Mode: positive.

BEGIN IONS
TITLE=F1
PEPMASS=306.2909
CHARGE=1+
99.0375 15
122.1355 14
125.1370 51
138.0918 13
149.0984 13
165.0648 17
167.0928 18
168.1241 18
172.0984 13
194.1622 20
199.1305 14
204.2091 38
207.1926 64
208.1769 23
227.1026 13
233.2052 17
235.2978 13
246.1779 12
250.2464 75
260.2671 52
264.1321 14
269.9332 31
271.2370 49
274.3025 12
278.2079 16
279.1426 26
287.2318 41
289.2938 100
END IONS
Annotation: Unassigned. RT = 5.1 min

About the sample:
Sample origin: Homo sapiens
Acquired on: LTQ Orbitrap Velos
Strain: HEK293T-ACE2
Treatment: SARS-CoV-2 infection (USA-WA1/2020)
Material: cells
Title: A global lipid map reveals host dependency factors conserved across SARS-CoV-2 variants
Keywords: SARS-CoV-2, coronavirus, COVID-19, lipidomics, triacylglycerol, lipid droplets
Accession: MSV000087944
